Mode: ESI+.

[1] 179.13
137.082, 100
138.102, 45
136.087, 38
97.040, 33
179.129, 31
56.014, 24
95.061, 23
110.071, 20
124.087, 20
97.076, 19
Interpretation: Low-mass fragments fit 124.087 C6H10N3+, 110.071 C5H8N3+, 97.076 C5H9N2+, 95.061 C5H7N2+. Often a marker: 110.071 (histidine immonium); isomers are possible. Formula: undetermined. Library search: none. Elutes at 20.1 min.

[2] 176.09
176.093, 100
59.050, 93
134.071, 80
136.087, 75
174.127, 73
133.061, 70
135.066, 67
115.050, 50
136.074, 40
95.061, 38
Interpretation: Low-mass fragments fit 115.050 C4H7N2O2+, 95.061 C5H7N2+. Formula: undetermined. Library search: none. Elutes at 20.1 min.

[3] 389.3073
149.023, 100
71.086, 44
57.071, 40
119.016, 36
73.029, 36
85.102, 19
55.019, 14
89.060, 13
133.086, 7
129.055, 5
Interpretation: Low-mass fragments fit 89.060 C4H9O2+, 85.102 C6H13+, 73.029 C3H5O2+, 71.086 C5H11+. Formula: undetermined. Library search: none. Elutes at 19.3 min.

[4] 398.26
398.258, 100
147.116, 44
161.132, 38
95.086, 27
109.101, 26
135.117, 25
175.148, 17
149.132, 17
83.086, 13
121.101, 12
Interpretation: Low-mass fragments fit 121.101 C9H13+, 109.101 C8H13+, 95.086 C7H11+, 83.086 C6H11+. Formula: undetermined. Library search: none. Elutes at 19.5 min.

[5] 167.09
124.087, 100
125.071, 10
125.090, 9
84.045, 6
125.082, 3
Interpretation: Low-mass fragments fit 84.045 C4H6NO+. Formula: undetermined. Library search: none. Elutes at 19.9 min.

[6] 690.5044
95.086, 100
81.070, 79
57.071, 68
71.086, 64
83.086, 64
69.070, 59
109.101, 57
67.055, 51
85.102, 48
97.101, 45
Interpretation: Low-mass fragments fit 109.101 C8H13+, 97.101 C7H13+, 95.086 C7H11+, 85.102 C6H13+, 83.086 C6H11+, 81.070 C6H9+, 71.086 C5H11+, 69.070 C5H9+, 67.055 C5H7+. Formula: undetermined. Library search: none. Elutes at 19.6 min.

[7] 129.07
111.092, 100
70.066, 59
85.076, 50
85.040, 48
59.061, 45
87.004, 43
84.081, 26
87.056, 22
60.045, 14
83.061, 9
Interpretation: Formula: undetermined. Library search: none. Elutes at 19.6 min.

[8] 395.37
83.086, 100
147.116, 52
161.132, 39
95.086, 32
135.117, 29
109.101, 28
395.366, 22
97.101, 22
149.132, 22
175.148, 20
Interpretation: Low-mass fragments fit 109.101 C8H13+, 97.101 C7H13+, 95.086 C7H11+, 83.086 C6H11+. Formula: undetermined. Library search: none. Elutes at 19.7 min.

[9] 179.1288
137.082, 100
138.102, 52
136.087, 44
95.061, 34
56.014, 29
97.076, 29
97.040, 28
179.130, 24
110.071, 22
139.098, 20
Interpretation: Low-mass fragments fit 139.098 C6H11N4+, 110.071 C5H8N3+, 97.076 C5H9N2+, 95.061 C5H7N2+. Often a marker: 110.071 (histidine immonium); isomers are possible. Formula: undetermined. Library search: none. Elutes at 19.7 min.

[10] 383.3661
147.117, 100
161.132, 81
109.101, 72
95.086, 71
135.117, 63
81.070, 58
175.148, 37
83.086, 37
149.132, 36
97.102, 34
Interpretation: Low-mass fragments fit 135.117 C10H15+, 109.101 C8H13+, 97.102 C7H13+, 95.086 C7H11+, 83.086 C6H11+, 81.070 C6H9+. Formula: undetermined. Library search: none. Elutes at 19.7 min.

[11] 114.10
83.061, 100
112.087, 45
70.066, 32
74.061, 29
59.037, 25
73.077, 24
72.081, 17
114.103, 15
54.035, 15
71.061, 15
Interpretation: Formula: undetermined. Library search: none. Elutes at 19.7 min.

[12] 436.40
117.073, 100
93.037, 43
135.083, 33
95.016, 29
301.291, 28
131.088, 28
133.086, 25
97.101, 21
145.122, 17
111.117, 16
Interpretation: Low-mass fragments fit 111.117 C8H15+, 97.101 C7H13+. Formula: undetermined. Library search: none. Elutes at 19.7 min.

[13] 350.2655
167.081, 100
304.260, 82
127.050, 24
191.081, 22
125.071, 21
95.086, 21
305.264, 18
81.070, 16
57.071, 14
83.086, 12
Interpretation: Low-mass fragments fit 125.071 C6H9N2O+, 95.086 C7H11+, 83.086 C6H11+, 81.070 C6H9+. Formula: undetermined. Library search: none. Elutes at 19.4 min.

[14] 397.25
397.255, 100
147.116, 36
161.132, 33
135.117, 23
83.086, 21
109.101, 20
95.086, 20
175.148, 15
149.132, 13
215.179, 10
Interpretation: Low-mass fragments fit 109.101 C8H13+, 95.086 C7H11+, 83.086 C6H11+. Formula: undetermined. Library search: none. Elutes at 19.4 min.

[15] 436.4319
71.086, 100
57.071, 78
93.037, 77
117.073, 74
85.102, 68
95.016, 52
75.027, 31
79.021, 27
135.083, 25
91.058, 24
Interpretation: Low-mass fragments fit 85.102 C6H13+, 71.086 C5H11+. Formula: undetermined. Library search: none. Elutes at 19.3 min.

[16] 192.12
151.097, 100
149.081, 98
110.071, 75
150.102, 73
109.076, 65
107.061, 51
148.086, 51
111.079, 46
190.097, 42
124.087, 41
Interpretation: Low-mass fragments fit 124.087 C6H10N3+. Formula: undetermined. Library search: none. Elutes at 19.5 min.

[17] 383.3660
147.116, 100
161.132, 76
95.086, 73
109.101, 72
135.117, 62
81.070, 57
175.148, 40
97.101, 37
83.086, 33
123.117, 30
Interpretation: Low-mass fragments fit 123.117 C9H15+, 109.101 C8H13+, 97.101 C7H13+, 95.086 C7H11+, 83.086 C6H11+, 81.070 C6H9+. Formula: undetermined. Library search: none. Elutes at 19.3 min.

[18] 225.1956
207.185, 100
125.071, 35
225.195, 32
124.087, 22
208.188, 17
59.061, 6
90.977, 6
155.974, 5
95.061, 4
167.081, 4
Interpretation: Low-mass fragments fit 125.071 C6H9N2O+, 59.061 C2H7N2+. Formula: undetermined. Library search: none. Elutes at 20.3 min.

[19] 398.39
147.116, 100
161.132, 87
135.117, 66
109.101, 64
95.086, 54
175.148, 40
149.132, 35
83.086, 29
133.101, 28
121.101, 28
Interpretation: Low-mass fragments fit 121.101 C9H13+, 109.101 C8H13+, 95.086 C7H11+, 83.086 C6H11+. Formula: undetermined. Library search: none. Elutes at 19.4 min.

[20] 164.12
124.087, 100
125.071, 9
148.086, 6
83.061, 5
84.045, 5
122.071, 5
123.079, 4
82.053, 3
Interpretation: Low-mass fragments fit 124.087 C6H10N3+, 83.061 C4H7N2+. Formula: undetermined. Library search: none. Elutes at 20.1 min.

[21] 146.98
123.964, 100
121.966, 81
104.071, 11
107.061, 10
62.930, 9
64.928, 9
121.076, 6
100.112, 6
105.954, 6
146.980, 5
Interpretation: Reads as inorganic or metal-containing ion. Confidence 0.80. Elutes at 19.4 min.

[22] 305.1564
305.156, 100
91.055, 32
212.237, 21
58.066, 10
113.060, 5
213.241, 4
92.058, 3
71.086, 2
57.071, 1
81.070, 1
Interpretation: Low-mass fragments fit 113.060 C6H9O2+, 91.055 C7H7+, 71.086 C5H11+. Often a marker: 91.055 (benzyl or tropylium); isomers are possible. Formula: undetermined. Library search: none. Elutes at 19.9 min.

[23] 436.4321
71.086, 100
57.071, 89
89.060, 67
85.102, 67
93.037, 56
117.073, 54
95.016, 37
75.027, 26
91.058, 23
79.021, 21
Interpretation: Low-mass fragments fit 89.060 C4H9O2+, 85.102 C6H13+, 71.086 C5H11+. Often a marker: 89.060 (polyethylene glycol unit); isomers are possible. Formula: undetermined. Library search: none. Elutes at 19.7 min.

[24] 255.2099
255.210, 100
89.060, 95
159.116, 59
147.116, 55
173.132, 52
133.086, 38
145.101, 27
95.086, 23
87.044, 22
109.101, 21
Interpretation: Low-mass fragments fit 109.101 C8H13+, 95.086 C7H11+. Formula: undetermined. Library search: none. Elutes at 19.4 min.

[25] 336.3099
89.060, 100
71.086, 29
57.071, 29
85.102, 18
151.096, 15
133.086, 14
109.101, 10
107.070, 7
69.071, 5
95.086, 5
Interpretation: Low-mass fragments fit 109.101 C8H13+, 107.070 C4H11O3+, 95.086 C7H11+, 89.060 C4H9O2+, 85.102 C6H13+, 71.086 C5H11+, 69.071 C5H9+. Often a marker: 89.060 (polyethylene glycol unit); isomers are possible. Formula: undetermined. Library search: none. Elutes at 20.3 min.

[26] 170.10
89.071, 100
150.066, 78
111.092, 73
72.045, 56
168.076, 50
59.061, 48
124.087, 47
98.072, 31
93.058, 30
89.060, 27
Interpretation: Low-mass fragments fit 89.071 C3H9N2O+. Formula: undetermined. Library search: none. Elutes at 19.8 min.

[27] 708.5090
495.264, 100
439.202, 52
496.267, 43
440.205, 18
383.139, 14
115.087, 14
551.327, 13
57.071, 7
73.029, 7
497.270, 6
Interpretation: Low-mass fragments fit 115.087 C5H11N2O+, 73.029 C3H5O2+. Formula: undetermined. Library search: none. Elutes at 19.7 min.

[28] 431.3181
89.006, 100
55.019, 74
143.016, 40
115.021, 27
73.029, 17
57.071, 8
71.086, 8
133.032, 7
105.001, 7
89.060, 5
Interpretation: Low-mass fragments fit 73.029 C3H5O2+, 71.086 C5H11+. Formula: undetermined. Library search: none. Elutes at 19.3 min.

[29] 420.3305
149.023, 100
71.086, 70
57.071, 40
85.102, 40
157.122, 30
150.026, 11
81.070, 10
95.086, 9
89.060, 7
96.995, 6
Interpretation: Low-mass fragments fit 95.086 C7H11+, 89.060 C4H9O2+, 85.102 C6H13+, 81.070 C6H9+, 71.086 C5H11+. Formula: undetermined. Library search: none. Elutes at 19.5 min.

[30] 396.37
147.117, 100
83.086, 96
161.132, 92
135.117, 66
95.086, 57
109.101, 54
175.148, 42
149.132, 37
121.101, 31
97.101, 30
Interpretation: Low-mass fragments fit 121.101 C9H13+, 109.101 C8H13+, 97.101 C7H13+, 95.086 C7H11+, 83.086 C6H11+. Formula: undetermined. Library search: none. Elutes at 19.8 min.

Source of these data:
Organism: Nostoc punctiforme
Acquired on: Q Exactive
Study design: Nostoc punctiforme wild type and a pks2 knockout mutant were grown on nitrogen-replete (BG11) and nitrogen-free (BG110) agar. Colonies and surrounding agar were extracted to compare metabolite profiles between mutant and wild type.
Preparation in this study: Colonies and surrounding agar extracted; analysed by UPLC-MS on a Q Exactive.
Sample metadata: strain: ATCC 29133 (PCC 73102); extract: colony and surrounding agar; genotype: pks2 knockout; medium: BG11 agar (with nitrogen)
Title: Nostoc punctiforme ATCC 29133
